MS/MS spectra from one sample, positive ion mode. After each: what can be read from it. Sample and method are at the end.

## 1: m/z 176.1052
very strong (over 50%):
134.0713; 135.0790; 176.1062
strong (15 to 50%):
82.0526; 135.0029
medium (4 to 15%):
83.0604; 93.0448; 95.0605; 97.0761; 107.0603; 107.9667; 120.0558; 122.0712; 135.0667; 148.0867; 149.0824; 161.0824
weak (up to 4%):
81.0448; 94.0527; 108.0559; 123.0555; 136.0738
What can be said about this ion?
Fragments with one fitting formula: 149.0824 C7H9N4+, 148.0867 C8H10N3+, 135.0667 C6H7N4+, 134.0713 C7H8N3+, 122.0712 C6H8N3+, 107.0603 C6H7N2+, 97.0761 C5H9N2+. Formula: undetermined. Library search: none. Retention time: 547 s.

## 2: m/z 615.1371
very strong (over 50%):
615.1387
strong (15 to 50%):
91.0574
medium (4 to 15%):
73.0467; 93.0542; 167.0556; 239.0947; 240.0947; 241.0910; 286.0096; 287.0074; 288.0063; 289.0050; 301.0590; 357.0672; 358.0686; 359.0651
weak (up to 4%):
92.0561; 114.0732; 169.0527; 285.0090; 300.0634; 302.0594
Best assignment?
Fragments with one fitting formula: 93.0542 C3H9O3+. Formula: undetermined. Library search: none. Retention time: 563 s.

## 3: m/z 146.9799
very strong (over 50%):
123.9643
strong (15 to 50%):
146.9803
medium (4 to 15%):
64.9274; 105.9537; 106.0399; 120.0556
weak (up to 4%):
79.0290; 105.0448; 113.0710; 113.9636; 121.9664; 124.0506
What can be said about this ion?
Probably not a sample metabolite as such: magnesium adduct ion, MgC2H4N2O2Cl+. Estimated probability 0.69. Retention time: 526 s.

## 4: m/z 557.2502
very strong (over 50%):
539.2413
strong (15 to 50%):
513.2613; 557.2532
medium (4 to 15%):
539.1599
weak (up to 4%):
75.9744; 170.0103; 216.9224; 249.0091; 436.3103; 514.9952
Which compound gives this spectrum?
Precursor loses H2O to 539.2413, CO2 to 513.2613. Formula: undetermined. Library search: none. Retention time: 544 s.

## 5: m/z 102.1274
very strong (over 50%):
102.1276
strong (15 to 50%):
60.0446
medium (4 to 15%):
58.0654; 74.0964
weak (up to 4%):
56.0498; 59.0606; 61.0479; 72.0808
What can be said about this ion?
Composition C6H16N+; not identified further. Retention time: 560 s.

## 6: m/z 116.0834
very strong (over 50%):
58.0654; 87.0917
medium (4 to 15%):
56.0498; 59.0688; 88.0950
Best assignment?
Fragments with one fitting formula: 58.0654 C3H8N+, 56.0498 C3H6N+. Formula: undetermined. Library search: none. Retention time: 551 s.

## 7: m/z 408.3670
very strong (over 50%):
89.0597; 133.0861; 195.1224 [C8H19O5+]
medium (4 to 15%):
107.0701 [C4H11O3+]; 151.0964 [C6H15O4+]; 177.1120
weak (up to 4%):
381.2358
Identity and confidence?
[M+NH4]+ of C22H46O5; a weak lead is 2-[2-[2-(2-tetradecoxyethoxy)ethoxy]ethoxy]ethanol, CCCCCCCCCCCCCCOCCOCCOCCOCCO or something close to it. Class: Organooxygen compounds. Estimated probability 0.65. Retention time: 524 s.
Candidates for C22H46O5 [M+NH4]+, with the chance of each: 2-[2-[2-(2-tetradecoxyethoxy)ethoxy]ethoxy]ethanol, CCCCCCCCCCCCCCOCCOCCOCCOCCO: 0.65; not listed: 0.35

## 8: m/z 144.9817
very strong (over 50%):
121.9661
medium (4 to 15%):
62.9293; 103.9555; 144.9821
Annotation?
Likely inorganic or metal-containing ion. Estimated probability 0.80. Retention time: 526 s.

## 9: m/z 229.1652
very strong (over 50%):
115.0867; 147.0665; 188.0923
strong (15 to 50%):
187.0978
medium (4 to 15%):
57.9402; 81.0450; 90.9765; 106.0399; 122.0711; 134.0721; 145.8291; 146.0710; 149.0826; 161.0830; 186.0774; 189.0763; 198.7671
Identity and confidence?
Composition C10H21N4O2+; not identified further. A better scan would help confirm this. Much of the strong signal is not assigned to this ion. Retention time: 538 s.

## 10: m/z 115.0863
very strong (over 50%):
115.0865 [C5H11N2O+ precursor]
strong (15 to 50%):
58.0654 [C3H8N+ loss of C2H3NO]
medium (4 to 15%):
87.0917 [C4H11N2+ loss of CO]
weak (up to 4%):
56.0498 [C3H6N+ loss of C2H5NO]
What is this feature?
[M+H]+ of C5H10N2O; best candidate, uncertain: 1,3-Dimethyl-2-imidazolidinone, CN1CCN(C)C1=O. Estimated probability 0.68. Retention time: 551 s.
Candidates for C5H10N2O [M+H]+, with the chance of each: 1,3-Dimethyl-2-imidazolidinone, CN1CCN(C)C1=O: 0.68; 1-methylpiperazin-2-one, CN1CCNCC1=O: 0.07; not listed: 0.25

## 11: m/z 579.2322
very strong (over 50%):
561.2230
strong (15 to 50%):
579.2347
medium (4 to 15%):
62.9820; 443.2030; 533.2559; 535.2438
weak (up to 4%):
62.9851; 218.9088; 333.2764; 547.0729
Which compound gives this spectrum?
Precursor loses H2O to 561.2230. Tentative formulas, best first: C31H35N2O9+ (score 0.48, explains 49%). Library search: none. Retention time: 544 s.

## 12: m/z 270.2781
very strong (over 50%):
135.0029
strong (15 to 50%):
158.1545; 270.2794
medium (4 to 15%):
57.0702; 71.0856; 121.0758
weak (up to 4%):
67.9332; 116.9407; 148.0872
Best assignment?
Ion C17H36NO+, likely [M+H]+ of C17H35NO; structure open. Much of the strong signal is not assigned to this ion. Retention time: 525 s.

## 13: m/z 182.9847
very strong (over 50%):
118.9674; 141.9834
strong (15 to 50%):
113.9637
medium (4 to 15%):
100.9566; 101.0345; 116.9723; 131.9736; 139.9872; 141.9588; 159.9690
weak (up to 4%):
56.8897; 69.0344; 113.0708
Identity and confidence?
Likely inorganic or metal-containing ion. Estimated probability 0.80. Retention time: 558 s.

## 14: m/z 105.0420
very strong (over 50%):
64.0160 [C2H3NNa+ loss of C2H3N]
strong (15 to 50%):
55.0182; 64.0186 [C4H2N+ loss of H4NNa]; 105.0448
medium (4 to 15%):
79.0291
weak (up to 4%):
78.0339
What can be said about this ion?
Best ion formula, uncertain: C4H6N2Na+. A better scan would help confirm this. Estimated probability 0.86. Retention time: 545 s.

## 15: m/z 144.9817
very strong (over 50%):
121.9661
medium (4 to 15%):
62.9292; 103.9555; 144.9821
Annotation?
Likely inorganic or metal-containing ion. Estimated probability 0.80. Retention time: 563 s.

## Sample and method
Organism: Equus quagga boehmi
Instrument: Q Exactive
Preparation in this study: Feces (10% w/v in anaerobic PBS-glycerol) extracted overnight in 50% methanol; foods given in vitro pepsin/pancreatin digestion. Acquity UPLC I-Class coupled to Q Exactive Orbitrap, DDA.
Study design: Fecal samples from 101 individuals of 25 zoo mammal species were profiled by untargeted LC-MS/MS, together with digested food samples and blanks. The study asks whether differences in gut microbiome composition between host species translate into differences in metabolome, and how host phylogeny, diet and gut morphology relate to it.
This injection: extract: 50% methanol; method: LC-MS/MS, Q Exactive, DDA; material: feces
Study: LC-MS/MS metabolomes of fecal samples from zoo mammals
